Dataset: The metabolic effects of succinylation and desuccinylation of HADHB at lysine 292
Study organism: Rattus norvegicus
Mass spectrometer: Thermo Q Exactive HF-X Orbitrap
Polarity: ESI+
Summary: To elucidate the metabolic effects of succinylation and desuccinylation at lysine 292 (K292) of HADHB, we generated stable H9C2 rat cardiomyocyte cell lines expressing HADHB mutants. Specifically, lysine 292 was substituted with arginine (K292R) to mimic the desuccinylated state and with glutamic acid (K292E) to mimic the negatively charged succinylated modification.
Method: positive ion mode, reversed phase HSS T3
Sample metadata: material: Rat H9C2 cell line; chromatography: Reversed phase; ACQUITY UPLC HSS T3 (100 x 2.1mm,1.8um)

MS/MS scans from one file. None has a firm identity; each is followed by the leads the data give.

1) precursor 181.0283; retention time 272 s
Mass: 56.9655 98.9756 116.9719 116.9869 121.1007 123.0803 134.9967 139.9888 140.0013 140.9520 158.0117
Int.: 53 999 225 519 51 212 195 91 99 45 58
Likely inorganic or metal-containing ion. Estimated probability 0.80.

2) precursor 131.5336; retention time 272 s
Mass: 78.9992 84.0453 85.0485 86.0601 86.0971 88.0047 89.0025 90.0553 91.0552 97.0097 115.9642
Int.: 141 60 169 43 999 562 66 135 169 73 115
Unassigned.

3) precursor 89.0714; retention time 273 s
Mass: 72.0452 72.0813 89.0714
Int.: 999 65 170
Losses from the precursor: NH3 to 72.0452. Ion C3H9N2O+, likely [M+H]+ of C3H8N2O; structure open. Estimated probability 0.85.
Ranked candidates for C3H8N2O [M+H]+: 1,1-Dimethylurea, CN(C)C(N)=O (0.07); alaninamide, CC(N)C(N)=O (0.04); beta-alaninamide, NCCC(N)=O (0.03); something else (0.86)

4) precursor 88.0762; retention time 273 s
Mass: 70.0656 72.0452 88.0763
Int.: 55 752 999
Ion C4H10NO+, likely [M+H]+ of C4H9NO; structure open. Estimated probability 0.76.
Ranked candidates for C4H9NO [M+H]+: Dimethylacetamide, CC(=O)N(C)C (0.34); Butyramide, CCCC(N)=O (0.14); Isobutyramide, CC(C)C(N)=O (0.11); 3-aminobut-3-en-1-ol, C=C(N)CCO (0.04); 3-iminobutan-1-ol, CC(=N)CCO (0.04); something else (0.33)

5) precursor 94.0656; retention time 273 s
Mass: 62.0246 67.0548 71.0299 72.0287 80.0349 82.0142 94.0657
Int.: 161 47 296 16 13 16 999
Losses from the precursor: HCN to 67.0548. By mass alone: 67.0548 C5H7+.

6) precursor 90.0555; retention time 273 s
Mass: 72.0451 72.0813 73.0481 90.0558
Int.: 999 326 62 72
Losses from the precursor: H2O to 72.0451. Ion C3H8NO2+, likely [M+H]+ of C3H7NO2; structure open. Estimated probability 0.87.
Ranked candidates for C3H7NO2 [M+H]+: Alanine, CC(N)C(=O)O (0.23); 1-amino-1-hydroxypropan-2-one, CC(=O)C(N)O (0.04); something else (0.73)

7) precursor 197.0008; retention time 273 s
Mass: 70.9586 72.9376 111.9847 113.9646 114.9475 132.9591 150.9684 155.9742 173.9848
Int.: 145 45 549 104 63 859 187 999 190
Likely inorganic or metal-containing ion. Estimated probability 0.80.

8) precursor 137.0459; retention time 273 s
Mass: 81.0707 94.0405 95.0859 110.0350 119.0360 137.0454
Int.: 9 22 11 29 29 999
Losses from the precursor: H2O to 119.0360, HCN to 110.0350, HNCO to 94.0405. [M+H]+ of C5H4N4O; best candidate, uncertain: Hypoxanthine, Oc1ncnc2nc[nH]c12. Estimated probability 0.68.
Ranked candidates for C5H4N4O [M+H]+: Hypoxanthine, Oc1ncnc2nc[nH]c12 (0.68); Allopurinol, Oc1ncnc2n[nH]cc12 (0.07); something else (0.25)

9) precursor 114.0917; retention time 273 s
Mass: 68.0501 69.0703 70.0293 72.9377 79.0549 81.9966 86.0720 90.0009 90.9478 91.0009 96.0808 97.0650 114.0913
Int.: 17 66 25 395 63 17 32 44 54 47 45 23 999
Losses from the precursor: H2O to 96.0808, H2O + NH3 to 79.0549, CH3NO to 69.0703. Ion C6H12NO+, likely [M+H]+ of C6H11NO; structure open.

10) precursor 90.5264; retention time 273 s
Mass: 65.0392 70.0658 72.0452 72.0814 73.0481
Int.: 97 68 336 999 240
Unassigned.

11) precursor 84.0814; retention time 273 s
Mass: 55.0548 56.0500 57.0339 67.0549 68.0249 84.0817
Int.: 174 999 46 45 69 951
Losses from the precursor: C2H4 to 56.0500. By mass alone: 56.0500 C3H6N+, 55.0548 C4H7+.

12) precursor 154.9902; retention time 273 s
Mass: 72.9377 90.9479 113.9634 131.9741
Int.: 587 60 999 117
Likely inorganic or metal-containing ion. Estimated probability 0.80.

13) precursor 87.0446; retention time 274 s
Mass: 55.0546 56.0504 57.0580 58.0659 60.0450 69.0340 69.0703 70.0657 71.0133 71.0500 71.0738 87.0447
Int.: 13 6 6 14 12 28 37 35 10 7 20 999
Losses from the precursor: H2O to 69.0340. By mass alone: 71.0133 C3H3O2+, 69.0340 C4H5O+, 55.0546 C4H7+.

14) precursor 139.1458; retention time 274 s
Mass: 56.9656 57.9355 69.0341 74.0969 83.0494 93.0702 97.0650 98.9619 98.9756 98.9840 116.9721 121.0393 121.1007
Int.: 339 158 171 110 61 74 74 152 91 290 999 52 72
Unassigned.

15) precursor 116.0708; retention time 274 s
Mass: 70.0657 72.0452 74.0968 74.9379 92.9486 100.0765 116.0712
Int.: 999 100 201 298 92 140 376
Losses from the precursor: CH2O2 to 70.0657. Fragments: 72.0452 C3H6NO+, 70.0657 C4H8N+. Likely Proline, O=C(O)C1CCCN1 (C5H9NO2, [M+H]+). Estimated probability 0.78.
Ranked candidates for C5H9NO2 [M+H]+: Proline, O=C(O)C1CCCN1 (0.78); 2-(prop-1-enylamino)acetic acid, CC=CNCC(=O)O (0.03); something else (0.19)

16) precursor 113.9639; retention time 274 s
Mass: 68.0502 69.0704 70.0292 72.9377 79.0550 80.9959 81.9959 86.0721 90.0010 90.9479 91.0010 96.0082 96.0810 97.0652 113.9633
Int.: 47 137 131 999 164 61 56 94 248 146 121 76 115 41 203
Likely iron adduct ion: FeC2H4NO+. A better scan would help confirm this. Estimated probability 0.95.

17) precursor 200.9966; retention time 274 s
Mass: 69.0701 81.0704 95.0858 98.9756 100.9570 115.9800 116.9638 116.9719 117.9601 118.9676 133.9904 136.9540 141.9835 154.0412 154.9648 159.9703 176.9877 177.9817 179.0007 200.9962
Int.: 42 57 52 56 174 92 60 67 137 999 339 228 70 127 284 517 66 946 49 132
Likely inorganic or metal-containing ion. Estimated probability 0.80.

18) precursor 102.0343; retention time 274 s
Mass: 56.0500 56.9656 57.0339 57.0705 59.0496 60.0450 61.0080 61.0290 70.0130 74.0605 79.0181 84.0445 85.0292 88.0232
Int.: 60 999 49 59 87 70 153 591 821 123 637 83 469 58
No confident match or formula.

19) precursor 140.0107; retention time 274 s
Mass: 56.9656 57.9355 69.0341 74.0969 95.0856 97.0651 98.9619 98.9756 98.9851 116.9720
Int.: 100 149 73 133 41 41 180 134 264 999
Unknown.
